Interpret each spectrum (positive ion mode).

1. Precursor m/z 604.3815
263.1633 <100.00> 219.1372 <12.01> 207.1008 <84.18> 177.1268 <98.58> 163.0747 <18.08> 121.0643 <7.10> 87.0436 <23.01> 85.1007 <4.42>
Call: Assigned ions: 263.1633 C16H23O3+, 219.1372 C14H19O2+, 207.1008 C12H15O3+, 177.1268 C12H17O+, 163.0747 C10H11O2+, 87.0436 C4H7O2+. Likely Cc1cc(CCC(=O)OCCOCCOCCOC(=O)CCc2cc(C)c(O)c(C(C)(C)C)c2)cc(C(C)(C)C)c1O (C34H50O8, [M+NH4]+). Class: Benzene and substituted derivatives. Estimated probability 0.84. RT = 1314 s.
Candidates for C34H50O8 [M+NH4]+, with the chance of each: Cc1cc(CCC(=O)OCCOCCOCCOC(=O)CCc2cc(C)c(O)c(C(C)(C)C)c2)cc(C(C)(C)C)c1O: 0.84 | other: 0.16

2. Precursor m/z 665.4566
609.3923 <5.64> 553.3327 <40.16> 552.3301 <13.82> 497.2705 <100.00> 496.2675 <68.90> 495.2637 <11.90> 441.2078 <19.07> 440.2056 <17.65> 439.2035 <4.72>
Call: Best ion formula, uncertain: C42H64O4P+. What was isolated is the M+2 isotope of that ion. RT = 1327 s

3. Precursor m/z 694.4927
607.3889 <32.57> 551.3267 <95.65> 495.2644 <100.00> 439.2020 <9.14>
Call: Candidate ion formulas, none certain: C43H69NO4P+ 0.14. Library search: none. RT = 1323 s

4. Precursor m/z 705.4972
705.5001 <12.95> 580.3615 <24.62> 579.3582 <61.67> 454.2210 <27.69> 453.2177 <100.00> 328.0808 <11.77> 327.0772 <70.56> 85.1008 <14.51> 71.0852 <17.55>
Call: Peaks explained: 453.2177 C27H34O4P+, 327.0772 C18H16O4P+. C45H70O4P+; most likely C45H69O4P as [M+H]+. No structure assigned. Class: Organic phosphoric acids and derivatives. Estimated probability 0.72. RT = 1310 s.
Candidates for C45H69O4P [M+H]+, with the chance of each: tris(4-nonylphenyl) phosphate, CCCCCCCCCc1ccc(OP(=O)(Oc2ccc(CCCCCCCCC)cc2)Oc2ccc(CCCCCCCCC)cc2)cc1: 0.09 | tris(2-nonylphenyl) phosphate, CCCCCCCCCc1ccccc1OP(=O)(Oc1ccccc1CCCCCCCCC)Oc1ccccc1CCCCCCCCC: 0.08 | tris[2-(7-methyloctyl)phenyl] phosphate, CC(C)CCCCCCc1ccccc1OP(=O)(Oc1ccccc1CCCCCCC(C)C)Oc1ccccc1CCCCCCC(C)C: 0.04 | other: 0.79

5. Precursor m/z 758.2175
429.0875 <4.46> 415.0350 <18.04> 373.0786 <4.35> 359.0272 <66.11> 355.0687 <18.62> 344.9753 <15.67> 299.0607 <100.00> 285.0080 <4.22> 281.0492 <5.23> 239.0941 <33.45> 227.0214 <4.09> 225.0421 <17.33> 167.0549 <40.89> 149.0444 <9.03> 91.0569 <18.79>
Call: Likely siloxane background ion. Estimated probability 0.95. RT = 1326 s

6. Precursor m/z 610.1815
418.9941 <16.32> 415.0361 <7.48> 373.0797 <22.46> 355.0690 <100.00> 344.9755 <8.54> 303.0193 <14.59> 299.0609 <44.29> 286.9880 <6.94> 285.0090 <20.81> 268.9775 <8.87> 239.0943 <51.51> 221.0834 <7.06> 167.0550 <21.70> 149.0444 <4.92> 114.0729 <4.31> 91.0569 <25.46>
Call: Likely siloxane background ion. Estimated probability 0.95. RT = 1306 s

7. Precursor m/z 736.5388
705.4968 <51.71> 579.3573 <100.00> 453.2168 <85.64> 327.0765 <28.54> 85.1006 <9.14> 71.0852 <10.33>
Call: Losses from the precursor: CH5N to 705.4968. Low-mass fragments fit 85.1006 C6H13+, 71.0852 C5H11+. Candidate ion formulas, none certain: C46H75NO4P+ 0.16. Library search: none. RT = 1316 s

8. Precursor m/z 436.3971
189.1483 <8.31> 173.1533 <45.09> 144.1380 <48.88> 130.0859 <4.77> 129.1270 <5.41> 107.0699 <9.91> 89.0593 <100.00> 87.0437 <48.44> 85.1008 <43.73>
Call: Best ion formula, uncertain: C24H54NO5+. The call may need more than this one scan. Estimated probability 0.57. RT = 1319 s

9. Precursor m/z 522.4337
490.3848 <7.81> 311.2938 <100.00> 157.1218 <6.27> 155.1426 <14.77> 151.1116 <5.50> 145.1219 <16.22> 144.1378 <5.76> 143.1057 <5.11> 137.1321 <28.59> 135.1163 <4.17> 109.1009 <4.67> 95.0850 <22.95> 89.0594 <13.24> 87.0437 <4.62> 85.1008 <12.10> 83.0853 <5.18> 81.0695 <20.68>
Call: Low-mass fragments fit 137.1321 C10H17+, 95.0850 C7H11+, 81.0695 C6H9+. Candidate ion formulas, none certain: C28H60NO7+ 0.37. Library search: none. RT = 1300 s

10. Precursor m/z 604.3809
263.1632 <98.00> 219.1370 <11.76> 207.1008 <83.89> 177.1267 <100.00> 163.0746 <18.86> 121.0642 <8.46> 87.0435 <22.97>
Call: Fragments: 263.1632 C16H23O3+, 177.1267 C12H17O+. Likely Cc1cc(CCC(=O)OCCOCCOCCOC(=O)CCc2cc(C)c(O)c(C(C)(C)C)c2)cc(C(C)(C)C)c1O (C34H50O8, [M+NH4]+). Class: Benzene and substituted derivatives. Estimated probability 0.84. RT = 1316 s.
Candidates for C34H50O8 [M+NH4]+, with the chance of each: Cc1cc(CCC(=O)OCCOCCOCCOC(=O)CCc2cc(C)c(O)c(C(C)(C)C)c2)cc(C(C)(C)C)c1O: 0.84 | other: 0.16

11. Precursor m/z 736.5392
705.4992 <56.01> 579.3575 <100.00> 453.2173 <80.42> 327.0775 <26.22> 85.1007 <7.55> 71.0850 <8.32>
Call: Losses from the precursor: CH5N to 705.4992. Low-mass fragments fit 85.1007 C6H13+, 71.0850 C5H11+. Candidate ion formulas, none certain: C46H75NO4P+ 0.14. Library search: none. RT = 1313 s

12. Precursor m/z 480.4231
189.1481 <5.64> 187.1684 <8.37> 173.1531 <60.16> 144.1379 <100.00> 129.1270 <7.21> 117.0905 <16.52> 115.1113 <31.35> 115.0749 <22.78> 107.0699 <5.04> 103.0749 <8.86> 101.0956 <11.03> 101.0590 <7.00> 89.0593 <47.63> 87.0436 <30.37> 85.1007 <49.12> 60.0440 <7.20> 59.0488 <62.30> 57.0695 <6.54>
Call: Best ion formula, uncertain: C26H58NO6+. The call may need more than this one scan. Estimated probability 0.66. RT = 1319 s

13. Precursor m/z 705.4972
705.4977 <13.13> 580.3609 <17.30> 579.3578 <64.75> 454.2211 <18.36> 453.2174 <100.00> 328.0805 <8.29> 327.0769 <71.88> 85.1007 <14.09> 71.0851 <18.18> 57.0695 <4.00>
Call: Fragment formulas: 579.3578 C36H52O4P+, 453.2174 C27H34O4P+, 327.0769 C18H16O4P+. C45H70O4P+; most likely C45H69O4P as [M+H]+. No structure assigned. Estimated probability 0.72. RT = 1312 s.
Candidates for C45H69O4P [M+H]+, with the chance of each: tris(4-nonylphenyl) phosphate, CCCCCCCCCc1ccc(OP(=O)(Oc2ccc(CCCCCCCCC)cc2)Oc2ccc(CCCCCCCCC)cc2)cc1: 0.09 | tris(2-nonylphenyl) phosphate, CCCCCCCCCc1ccccc1OP(=O)(Oc1ccccc1CCCCCCCCC)Oc1ccccc1CCCCCCCCC: 0.08 | tris[2-(7-methyloctyl)phenyl] phosphate, CC(C)CCCCCCc1ccccc1OP(=O)(Oc1ccccc1CCCCCCC(C)C)Oc1ccccc1CCCCCCC(C)C: 0.04 | other: 0.79

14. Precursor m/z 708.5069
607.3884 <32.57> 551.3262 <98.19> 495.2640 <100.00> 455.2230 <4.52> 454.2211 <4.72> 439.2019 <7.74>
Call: Candidate ion formulas, none certain: C46H66N3O3+ 0.14. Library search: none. RT = 1323 s

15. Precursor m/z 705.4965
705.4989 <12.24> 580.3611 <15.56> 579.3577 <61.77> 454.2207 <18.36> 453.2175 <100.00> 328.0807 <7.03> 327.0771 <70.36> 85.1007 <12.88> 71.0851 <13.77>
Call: Assigned ions: 579.3577 C36H52O4P+, 453.2175 C27H34O4P+, 327.0771 C18H16O4P+, 85.1007 C6H13+, 71.0851 C5H11+. Best ion formula, uncertain: C45H70O4P+. Estimated probability 0.67. RT = 1298 s.
Candidates for C45H69O4P [M+H]+, with the chance of each: tris(2-nonylphenyl) phosphate, CCCCCCCCCc1ccccc1OP(=O)(Oc1ccccc1CCCCCCCCC)Oc1ccccc1CCCCCCCCC: 0.09 | tris[2-(7-methyloctyl)phenyl] phosphate, CC(C)CCCCCCc1ccccc1OP(=O)(Oc1ccccc1CCCCCCC(C)C)Oc1ccccc1CCCCCCC(C)C: 0.07 | tris(4-nonylphenyl) phosphate, CCCCCCCCCc1ccc(OP(=O)(Oc2ccc(CCCCCCCCC)cc2)Oc2ccc(CCCCCCCCC)cc2)cc1: 0.07 | CCCCCCC(C)(C)c1ccc(OP(=O)(Oc2ccc(C(C)(C)CCCCCC)cc2)Oc2ccc(C(C)(C)CCCCCC)cc2)cc1 (in silico): 0.04 | other: 0.73

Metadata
Source given for the study: environmental samples
Instrument: LTQ Orbitrap Elite
Sample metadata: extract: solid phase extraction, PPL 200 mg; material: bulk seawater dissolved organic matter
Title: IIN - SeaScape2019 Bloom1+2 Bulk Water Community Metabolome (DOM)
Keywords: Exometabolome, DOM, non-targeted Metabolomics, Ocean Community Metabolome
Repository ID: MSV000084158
